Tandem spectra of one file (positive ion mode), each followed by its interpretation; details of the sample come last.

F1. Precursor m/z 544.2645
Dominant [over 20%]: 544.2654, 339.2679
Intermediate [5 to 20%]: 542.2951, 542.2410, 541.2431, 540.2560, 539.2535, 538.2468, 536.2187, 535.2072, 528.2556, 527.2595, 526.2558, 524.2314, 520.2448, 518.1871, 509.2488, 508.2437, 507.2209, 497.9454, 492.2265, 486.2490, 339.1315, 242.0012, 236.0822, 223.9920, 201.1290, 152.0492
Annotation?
Losses from the precursor: H2O to 526.2558, 2 H2O to 508.2437. No confident formula. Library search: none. Observed at 6.6 min.

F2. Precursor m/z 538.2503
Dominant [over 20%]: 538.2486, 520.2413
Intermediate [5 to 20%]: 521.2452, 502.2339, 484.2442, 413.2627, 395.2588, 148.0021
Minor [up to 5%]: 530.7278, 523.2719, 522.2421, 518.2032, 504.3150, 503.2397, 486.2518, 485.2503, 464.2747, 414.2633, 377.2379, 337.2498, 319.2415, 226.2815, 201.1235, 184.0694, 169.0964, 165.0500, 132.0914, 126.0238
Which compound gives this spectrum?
Losses from the precursor: H2O to 520.2413. Ranked ion formulas (unconfirmed): C27H37N3NaO7+ (82% of fragment height). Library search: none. Observed at 6.6 min.

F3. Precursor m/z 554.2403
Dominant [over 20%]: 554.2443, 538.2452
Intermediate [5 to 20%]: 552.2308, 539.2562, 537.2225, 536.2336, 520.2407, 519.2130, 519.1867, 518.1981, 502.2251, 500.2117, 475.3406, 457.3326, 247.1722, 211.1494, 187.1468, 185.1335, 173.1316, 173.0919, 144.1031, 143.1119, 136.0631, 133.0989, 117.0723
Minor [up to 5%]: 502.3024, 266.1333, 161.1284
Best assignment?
Losses from the precursor: H2O to 536.2336, 3 H2O to 500.2117. By mass alone: 144.1031 C7H14NO2+. Ranked ion formulas (unconfirmed): C30H34F2N3O5+ (77% of fragment height). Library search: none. Observed at 6.6 min.

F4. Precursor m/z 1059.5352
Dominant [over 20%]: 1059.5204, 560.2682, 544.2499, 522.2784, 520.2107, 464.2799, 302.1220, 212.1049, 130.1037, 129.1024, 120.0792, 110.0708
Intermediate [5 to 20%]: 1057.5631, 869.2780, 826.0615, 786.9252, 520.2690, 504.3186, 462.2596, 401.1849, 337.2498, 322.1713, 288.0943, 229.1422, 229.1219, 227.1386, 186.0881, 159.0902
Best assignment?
Ion formula probably C52H89KN2NaO12S2+. This ion alone may not settle the call. (p = 0.68). Observed at 6.7 min.

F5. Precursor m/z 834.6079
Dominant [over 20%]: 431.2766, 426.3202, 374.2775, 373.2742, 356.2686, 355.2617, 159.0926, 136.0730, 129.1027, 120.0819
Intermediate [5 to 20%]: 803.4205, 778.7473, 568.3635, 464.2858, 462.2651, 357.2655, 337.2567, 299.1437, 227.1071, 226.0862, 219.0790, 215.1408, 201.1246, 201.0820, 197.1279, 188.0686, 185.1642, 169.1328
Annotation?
Ion formula probably C48H84NO10+. (p = 0.76). Observed at 6.9 min.
Peak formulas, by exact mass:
  464.2858: C22H42NO9+
  462.2651: C22H40NO9+
  431.2766: C26H39O5+
  426.3202: C24H44NO5+
  373.2742: C24H37O3+
  355.2617: C24H35O2+
  337.2567: C17H37O6+
  299.1437: C22H19O+
  227.1071: C15H15O2+
  226.0862: C14H12NO2+
  219.0790: C16H11O+
  215.1408: C15H19O+
  188.0686: C11H10NO2+

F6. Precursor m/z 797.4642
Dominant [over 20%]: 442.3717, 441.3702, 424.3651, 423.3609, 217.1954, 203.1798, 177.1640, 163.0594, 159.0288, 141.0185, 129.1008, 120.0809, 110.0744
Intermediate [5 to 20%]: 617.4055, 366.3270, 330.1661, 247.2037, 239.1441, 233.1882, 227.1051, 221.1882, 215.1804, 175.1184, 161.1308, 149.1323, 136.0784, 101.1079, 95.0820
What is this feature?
Losses from the precursor: C6H12O6 to 617.4055. By mass alone: 149.1323 C11H17+, 101.1079 C5H13N2+. No confident formula. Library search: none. Observed at 7.1 min.

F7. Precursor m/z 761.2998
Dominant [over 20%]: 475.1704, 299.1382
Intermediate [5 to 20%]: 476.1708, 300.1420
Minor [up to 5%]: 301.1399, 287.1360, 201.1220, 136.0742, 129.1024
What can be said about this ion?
[M+H]+ of C39H44N4O12; a weak lead is Bilirubin glucuronide, C=CC1=C(C)C(=Cc2[nH]c(Cc3[nH]c(C=C4NC(=O)C(C)=C4C=C)c(C)c3CCC(=O)O)c(CCC(=O)OC3OC(C(=O)O)C(O)C(O)C3O)c2C)NC1=O or something close to it. Class: Tetrapyrroles and derivatives. (p = 0.52). Observed at 7.2 min.
Structure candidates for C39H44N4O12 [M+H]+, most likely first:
  0.23 Bilirubin glucuronide, C=CC1=C(C)C(=Cc2[nH]c(Cc3[nH]c(C=C4NC(=O)C(C)=C4C=C)c(C)c3CCC(=O)O)c(CCC(=O)OC3OC(C(=O)O)C(O)C(O)C3O)c2C)NC1=O
  0.21 mono(glucosyluronic acid)bilirubin, C=CC1=C(C)C(=Cc2[nH]c(Cc3[nH]c(C=C4NC(=O)C(C)=C4C=C)c(C)c3CCC(=O)OC3OC(C(=O)O)C(O)C(O)C3O)c(CCC(=O)O)c2C)NC1=O
  0.03 C=CC1=C(C)C(=Cc2[nH]c(Cc3[nH]c(C=C4NC(=O)C(C)=C4C=C)c(C)c3CCC(=O)O)c(CCC(=O)OC3C(O)C(O)OC(C(=O)O)C3O)c2C)NC1=O
  0.03 C=CC1=C(C)C(=Cc2[nH]c(Cc3[nH]c(C=C4NC(=O)C(C)=C4C=C)c(C)c3CCC(=O)O)c(CCC(=O)OC3C(O)OC(C(=O)O)C(O)C3O)c2C)NC1=O
  0.50 not listed
Peak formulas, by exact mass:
  299.1382: C17H19N2O3+

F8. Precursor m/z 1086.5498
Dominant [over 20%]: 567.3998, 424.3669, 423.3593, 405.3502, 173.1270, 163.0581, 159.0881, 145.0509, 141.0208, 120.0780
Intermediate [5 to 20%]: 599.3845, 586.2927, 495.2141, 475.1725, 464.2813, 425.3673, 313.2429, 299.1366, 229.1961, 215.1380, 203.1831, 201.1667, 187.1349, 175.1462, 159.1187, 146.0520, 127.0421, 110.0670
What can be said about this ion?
Composition C54H85O22+; not identified further. The selected precursor is its M+1 isotope peak. Observed at 7.2 min.

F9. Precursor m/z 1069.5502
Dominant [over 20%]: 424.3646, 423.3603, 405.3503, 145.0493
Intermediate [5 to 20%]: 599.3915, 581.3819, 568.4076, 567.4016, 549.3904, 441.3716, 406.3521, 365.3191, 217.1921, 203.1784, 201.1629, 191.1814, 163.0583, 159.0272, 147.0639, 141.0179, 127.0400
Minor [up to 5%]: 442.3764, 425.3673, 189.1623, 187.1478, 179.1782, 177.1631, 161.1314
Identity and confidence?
Likely Soyasaponin bg, CC1=C(O)C(=O)CC(OC2CC(C)(C)CC3C4=CCC5C6(C)CCC(OC7OC(C(=O)O)C(O)C(O)C7OC7OC(CO)C(O)C(O)C7OC7OC(C)C(O)C(O)C7O)C(C)(CO)C6CCC5(C)C4(C)CCC23C)O1 or a close isomer (C54H84O21, [M+H]+). (p = 0.71). Observed at 7.3 min.
Structure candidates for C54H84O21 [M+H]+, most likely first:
  0.71 Soyasaponin bg, CC1=C(O)C(=O)CC(OC2CC(C)(C)CC3C4=CCC5C6(C)CCC(OC7OC(C(=O)O)C(O)C(O)C7OC7OC(CO)C(O)C(O)C7OC7OC(C)C(O)C(O)C7O)C(C)(CO)C6CCC5(C)C4(C)CCC23C)O1
  0.29 not listed
Peak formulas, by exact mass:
  599.3915: C36H55O7+
  441.3716: C30H49O2+
  423.3603: C30H47O+
  405.3503: C30H45+
  365.3191: C27H41+
  203.1784: C15H23+
  201.1629: C15H21+
  189.1623: C14H21+
  177.1631: C13H21+
  163.0583: C6H11O5+
  159.0272: C6H7O5+
  147.0639: C6H11O4+
  145.0493: C6H9O4+
  141.0179: C6H5O4+
  127.0400: C6H7O3+

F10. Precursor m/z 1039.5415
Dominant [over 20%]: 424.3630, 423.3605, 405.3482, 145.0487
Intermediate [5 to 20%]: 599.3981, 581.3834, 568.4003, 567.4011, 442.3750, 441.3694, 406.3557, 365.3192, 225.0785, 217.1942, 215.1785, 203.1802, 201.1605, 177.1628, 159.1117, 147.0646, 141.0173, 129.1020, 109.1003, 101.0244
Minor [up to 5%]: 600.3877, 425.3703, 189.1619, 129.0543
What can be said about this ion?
No confident formula. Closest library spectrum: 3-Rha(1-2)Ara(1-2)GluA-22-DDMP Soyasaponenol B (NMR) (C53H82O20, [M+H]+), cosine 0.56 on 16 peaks; too weak to name it. Observed at 7.4 min.

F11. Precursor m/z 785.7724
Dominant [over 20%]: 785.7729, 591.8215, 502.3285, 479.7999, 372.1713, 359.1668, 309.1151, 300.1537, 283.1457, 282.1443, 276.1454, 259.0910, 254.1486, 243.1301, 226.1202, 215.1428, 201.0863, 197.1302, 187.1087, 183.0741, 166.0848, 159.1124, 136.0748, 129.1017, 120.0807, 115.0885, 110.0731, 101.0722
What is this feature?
By mass alone: 101.0722 C4H9N2O+. No confident formula. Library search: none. Observed at 7.5 min.

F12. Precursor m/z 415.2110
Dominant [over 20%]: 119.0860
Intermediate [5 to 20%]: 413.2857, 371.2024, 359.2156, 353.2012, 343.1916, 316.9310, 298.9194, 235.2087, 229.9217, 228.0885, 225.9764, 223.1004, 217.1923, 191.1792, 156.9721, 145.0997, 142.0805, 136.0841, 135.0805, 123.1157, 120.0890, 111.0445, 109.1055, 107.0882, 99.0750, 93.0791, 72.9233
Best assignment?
Ion formula probably C24H31O6+. (p = 0.80). Observed at 7.8 min.
Peak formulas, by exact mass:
  343.1916: C21H27O4+ (C3H4O2 lost)
  191.1792: C14H23+
  145.0997: C11H13+
  135.0805: C9H11O+
  123.1157: C9H15+
  119.0860: C9H11+
  111.0445: C6H7O2+

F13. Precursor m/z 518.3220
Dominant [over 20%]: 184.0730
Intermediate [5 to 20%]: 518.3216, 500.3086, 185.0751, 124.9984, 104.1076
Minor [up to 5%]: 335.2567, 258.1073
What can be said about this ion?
Ion C26H49NO7P+, likely [M+H]+ of C26H48NO7P; structure open. (p = 0.86). Observed at 8.1 min.
Peak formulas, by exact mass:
  518.3216: C26H49NO7P+ (precursor)
  500.3086: C26H47NO6P+ (H2O lost)
  184.0730: C5H15NO4P+
  124.9984: C2H6O4P+
  104.1076: C5H14NO+

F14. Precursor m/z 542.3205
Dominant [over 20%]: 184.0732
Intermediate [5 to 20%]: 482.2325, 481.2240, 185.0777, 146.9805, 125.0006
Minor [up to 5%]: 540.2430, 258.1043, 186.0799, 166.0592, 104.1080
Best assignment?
A weak lead: LPC 20:5, C28H48NO7P, [M+H]+. (p = 0.66). Observed at 8.1 min.
Peak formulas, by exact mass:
  184.0732: C5H15NO4P+
  125.0006: C2H6O4P+
  104.1080: C5H14NO+

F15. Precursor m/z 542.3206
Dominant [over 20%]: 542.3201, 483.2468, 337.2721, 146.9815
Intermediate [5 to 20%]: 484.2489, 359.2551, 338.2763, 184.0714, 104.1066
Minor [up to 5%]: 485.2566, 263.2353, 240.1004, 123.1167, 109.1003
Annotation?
Ion C26H50NNaO7P+, likely [M+Na]+ of C26H50NO7P; structure open. Class: Glycerophospholipids. (p = 0.98). Observed at 8.3 min.
Peak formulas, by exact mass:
  542.3201: C26H50NNaO7P+ (precursor)
  483.2468: C23H41NaO7P+ (C3H9N lost)
  146.9815: C2H5NaO4P+
  123.1167: C9H15+
  109.1003: C8H13+
  104.1066: C5H14NO+

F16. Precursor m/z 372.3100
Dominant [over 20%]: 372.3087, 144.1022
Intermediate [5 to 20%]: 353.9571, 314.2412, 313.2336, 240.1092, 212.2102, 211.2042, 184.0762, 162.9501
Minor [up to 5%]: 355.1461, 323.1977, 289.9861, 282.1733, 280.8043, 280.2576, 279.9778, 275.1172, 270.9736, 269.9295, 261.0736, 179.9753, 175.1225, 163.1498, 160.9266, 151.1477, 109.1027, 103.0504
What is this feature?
Ion formula probably C21H42NO4+. Observed at 8.4 min.

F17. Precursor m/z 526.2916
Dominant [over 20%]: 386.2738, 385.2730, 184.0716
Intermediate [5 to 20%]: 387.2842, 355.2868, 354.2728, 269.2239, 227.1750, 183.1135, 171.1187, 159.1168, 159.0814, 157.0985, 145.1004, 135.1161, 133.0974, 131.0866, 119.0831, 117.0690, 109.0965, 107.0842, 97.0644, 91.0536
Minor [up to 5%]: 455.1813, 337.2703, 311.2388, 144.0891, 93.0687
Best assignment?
Ion formula probably C27H45NO7P+. Class: Glycerophospholipids. (p = 0.83). Observed at 8.4 min.
Peak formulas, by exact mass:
  385.2730: C25H37O3+
  337.2703: C21H37O3+
  311.2388: C22H31O+
  269.2239: C20H29+
  184.0716: C5H15NO4P+
  183.1135: C7H20O3P+
  159.1168: C12H15+
  159.0814: C11H11O+
  145.1004: C11H13+
  135.1161: C10H15+
  131.0866: C10H11+
  117.0690: C9H9+
  107.0842: C8H11+
  97.0644: C6H9O+
  93.0687: C7H9+
  91.0536: C7H7+

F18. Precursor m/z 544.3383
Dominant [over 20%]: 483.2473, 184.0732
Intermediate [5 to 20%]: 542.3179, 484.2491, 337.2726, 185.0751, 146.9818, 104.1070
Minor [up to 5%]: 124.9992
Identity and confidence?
Likely the lipid LPC 20:4 (C28H50NO7P, [M+H]+). (p = 0.73). Observed at 8.4 min.
Peak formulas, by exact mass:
  337.2726: C21H37O3+
  184.0732: C5H15NO4P+
  104.1070: C5H14NO+

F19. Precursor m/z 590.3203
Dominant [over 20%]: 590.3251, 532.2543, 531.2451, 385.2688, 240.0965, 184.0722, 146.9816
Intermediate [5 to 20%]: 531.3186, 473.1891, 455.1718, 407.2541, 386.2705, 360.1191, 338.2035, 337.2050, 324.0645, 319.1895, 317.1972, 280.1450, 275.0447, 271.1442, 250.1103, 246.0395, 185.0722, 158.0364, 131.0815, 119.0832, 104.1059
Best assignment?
A weak lead: LPC 22:6, C30H50NO7P, [M+Na]+. A better scan would help confirm this. (p = 0.58). Observed at 8.4 min.
Peak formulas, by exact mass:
  590.3251: C30H50NNaO7P+ (precursor)
  531.3186: C29H49NaO5P+ (CHNO2 lost)
  531.2451: C27H41NaO7P+ (C3H9N lost)
  146.9816: C2H5NaO4P+
  104.1059: C5H14NO+

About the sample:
Organism or sample type: Mus musculus
Acquired on: maXis
Preparation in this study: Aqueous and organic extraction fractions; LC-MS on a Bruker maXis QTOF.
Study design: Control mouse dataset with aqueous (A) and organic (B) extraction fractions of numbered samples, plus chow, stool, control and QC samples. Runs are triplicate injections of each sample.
Extract: aqueous
Title: Mouse dataset
Tags: Mouse
Repository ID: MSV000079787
